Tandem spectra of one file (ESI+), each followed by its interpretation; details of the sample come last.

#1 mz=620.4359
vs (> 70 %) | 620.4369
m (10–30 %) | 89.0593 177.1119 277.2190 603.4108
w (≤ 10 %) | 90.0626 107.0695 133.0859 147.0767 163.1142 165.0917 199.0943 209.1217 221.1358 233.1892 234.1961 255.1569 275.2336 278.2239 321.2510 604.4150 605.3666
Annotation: Likely formula C32H58O10 ([M+NH4]+, ion C32H62NO10+). Likely class: Phenol ethers. Eluted at 9.1 min.
Candidates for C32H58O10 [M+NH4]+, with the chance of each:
- CCCCCCCCc1ccc(OCCOCCOCCOCCOCCOCCOCCOCCOCCO)cc1: 0.44
- CC(C)CCCCCc1ccc(OCCOCCOCCOCCOCCOCCOCCOCCOCCO)cc1: 0.10
- Igepal CA, CC(C)(C)CC(C)(C)c1ccc(OCCOCCOCCOCCOCCOCCOCCOCCOCCO)cc1: 0.03
- something else: 0.43
Peak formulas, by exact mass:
- 89.0593 = C4H9O2+
- 107.0695 = C4H11O3+
- 133.0859 = C6H13O3+
- 165.0917 = C10H13O2+
- 177.1119 = C8H17O4+
- 199.0943 = C10H15O4+
- 221.1358 = C10H21O5+
- 255.1569 = C14H23O4+
- 275.2336 = C19H31O+
- 603.4108 = C32H59O10+ loss of NH3
- 620.4369 = C32H62NO10+ (precursor)

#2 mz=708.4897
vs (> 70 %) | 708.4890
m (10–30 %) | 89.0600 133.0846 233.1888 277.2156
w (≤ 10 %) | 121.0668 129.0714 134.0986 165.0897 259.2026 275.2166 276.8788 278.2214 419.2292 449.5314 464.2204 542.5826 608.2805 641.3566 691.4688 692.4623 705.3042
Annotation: Ion formula probably C36H70NO12+. Eluted at 9.2 min.
Peak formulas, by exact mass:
- 89.0600 = C4H9O2+
- 133.0846 = C6H13O3+
- 165.0897 = C10H13O2+
- 259.2026 = C18H27O+
- 277.2156 = C18H29O2+
- 419.2292 = C20H35O9+
- 708.4890 = C36H70NO12+ (precursor)

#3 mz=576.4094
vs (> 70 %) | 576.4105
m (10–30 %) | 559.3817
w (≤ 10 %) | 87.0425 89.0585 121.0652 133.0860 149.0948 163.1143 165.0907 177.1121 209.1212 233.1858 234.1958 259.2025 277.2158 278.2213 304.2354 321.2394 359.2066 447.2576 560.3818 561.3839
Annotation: Tentatively Anapoe-X-114, CC(C)(C)CC(C)(C)c1ccc(OCCOCCOCCOCCOCCOCCOCCOCCO)cc1 (C30H54O9, [M+NH4]+). This scan alone may not settle the call. Eluted at 9.2 min.
Candidates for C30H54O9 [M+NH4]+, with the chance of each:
- Anapoe-X-114, CC(C)(C)CC(C)(C)c1ccc(OCCOCCOCCOCCOCCOCCOCCOCCO)cc1: 0.53
- CCCCCCCCc1ccc(OCCOCCOCCOCCOCCOCCOCCOCCO)cc1: 0.04
- something else: 0.43
Peak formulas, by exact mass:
- 87.0425 = C4H7O2+
- 89.0585 = C4H9O2+
- 121.0652 = C8H9O+
- 133.0860 = C6H13O3+
- 149.0948 = C10H13O+
- 165.0907 = C10H13O2+
- 177.1121 = C8H17O4+
- 259.2025 = C18H27O+
- 277.2158 = C18H29O2+
- 359.2066 = C18H31O7+
- 447.2576 = C22H39O9+ loss of C8H19N
- 559.3817 = C30H55O9+ loss of NH3
- 560.3818 = C29H54NO9+ loss of CH4
- 576.4105 = C30H58NO9+ (precursor)

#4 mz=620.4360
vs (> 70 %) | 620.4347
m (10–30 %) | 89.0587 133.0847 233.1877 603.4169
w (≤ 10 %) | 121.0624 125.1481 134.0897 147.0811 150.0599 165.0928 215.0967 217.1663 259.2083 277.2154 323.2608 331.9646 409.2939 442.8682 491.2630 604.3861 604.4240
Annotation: Likely formula C32H58O10 ([M+NH4]+, ion C32H62NO10+). Eluted at 9.1 min.

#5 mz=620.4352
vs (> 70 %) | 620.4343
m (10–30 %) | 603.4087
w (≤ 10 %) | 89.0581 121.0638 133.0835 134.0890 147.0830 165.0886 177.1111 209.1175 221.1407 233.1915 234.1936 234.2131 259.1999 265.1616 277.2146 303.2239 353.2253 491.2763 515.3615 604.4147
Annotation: Tentatively Igepal CA, CC(C)(C)CC(C)(C)c1ccc(OCCOCCOCCOCCOCCOCCOCCOCCOCCO)cc1 (C32H58O10, [M+NH4]+). Likely class: Benzene and substituted derivatives. Eluted at 9.2 min.
Candidates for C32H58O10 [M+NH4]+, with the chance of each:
- Igepal CA, CC(C)(C)CC(C)(C)c1ccc(OCCOCCOCCOCCOCCOCCOCCOCCOCCO)cc1: 0.57
- CCCCCCCCc1ccc(OCCOCCOCCOCCOCCOCCOCCOCCOCCO)cc1: 0.13
- something else: 0.30
Peak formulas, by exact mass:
- 89.0581 = C4H9O2+
- 121.0638 = C8H9O+
- 177.1111 = C8H17O4+
- 209.1175 = C12H17O3+
- 265.1616 = C12H25O6+
- 277.2146 = C18H29O2+
- 603.4087 = C32H59O10+ loss of NH3
- 620.4343 = C32H62NO10+ (precursor)

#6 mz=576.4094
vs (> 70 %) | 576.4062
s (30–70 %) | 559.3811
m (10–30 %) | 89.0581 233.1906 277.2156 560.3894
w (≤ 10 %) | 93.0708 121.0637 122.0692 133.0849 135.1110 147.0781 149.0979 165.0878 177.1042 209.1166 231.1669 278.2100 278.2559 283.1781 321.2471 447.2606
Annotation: [M+NH4]+ of C30H54O9; a weak lead is Anapoe-X-114, CC(C)(C)CC(C)(C)c1ccc(OCCOCCOCCOCCOCCOCCOCCOCCO)cc1 or something close to it. Eluted at 9.2 min.
Candidates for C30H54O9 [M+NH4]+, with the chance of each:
- Anapoe-X-114, CC(C)(C)CC(C)(C)c1ccc(OCCOCCOCCOCCOCCOCCOCCOCCO)cc1: 0.44
- CCCCCCCCc1ccc(OCCOCCOCCOCCOCCOCCOCCOCCO)cc1: 0.23
- something else: 0.33
Peak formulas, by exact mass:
- 89.0581 = C4H9O2+
- 93.0708 = C7H9+
- 121.0637 = C8H9O+
- 133.0849 = C6H13O3+
- 209.1166 = C12H17O3+
- 277.2156 = C18H29O2+
- 278.2100 = C17H28NO2+
- 447.2606 = C22H39O9+ loss of C8H19N
- 559.3811 = C30H55O9+ loss of NH3
- 576.4062 = C30H58NO9+ (precursor)

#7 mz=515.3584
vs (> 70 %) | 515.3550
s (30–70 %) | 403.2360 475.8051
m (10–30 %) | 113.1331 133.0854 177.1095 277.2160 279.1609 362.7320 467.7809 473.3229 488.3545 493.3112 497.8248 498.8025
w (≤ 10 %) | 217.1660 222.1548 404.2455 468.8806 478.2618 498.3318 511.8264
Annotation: Ion formula probably C28H51O8+. Eluted at 9.1 min.

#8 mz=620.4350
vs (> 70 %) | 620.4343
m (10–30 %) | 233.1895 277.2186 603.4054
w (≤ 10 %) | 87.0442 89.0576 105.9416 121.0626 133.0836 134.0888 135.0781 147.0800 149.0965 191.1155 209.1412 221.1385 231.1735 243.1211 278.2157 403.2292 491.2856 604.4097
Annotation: Likely formula C32H58O10 ([M+NH4]+, ion C32H62NO10+). Likely class: Phenol ethers. Eluted at 9.1 min.
Candidates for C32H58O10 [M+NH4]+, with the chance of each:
- CCCCCCCCc1ccc(OCCOCCOCCOCCOCCOCCOCCOCCOCCO)cc1: 0.38
- CC(C)CCCCCc1ccc(OCCOCCOCCOCCOCCOCCOCCOCCOCCO)cc1: 0.08
- something else: 0.54
Peak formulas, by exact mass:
- 87.0442 = C4H7O2+
- 147.0800 = C10H11O+
- 149.0965 = C10H13O+
- 221.1385 = C10H21O5+
- 231.1735 = C16H23O+
- 243.1211 = C12H19O5+
- 403.2292 = C20H35O8+
- 491.2856 = C24H43O10+ loss of C8H19N
- 603.4054 = C32H59O10+ loss of NH3
- 620.4343 = C32H62NO10+ (precursor)

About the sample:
Source: Citrus sinensis
MS platform: maXis 4G
Material: leaf
Extract: ethanol (100%)
Study: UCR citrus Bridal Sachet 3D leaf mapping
Keywords: citrus, orange, HLB, greening, leaf
Repository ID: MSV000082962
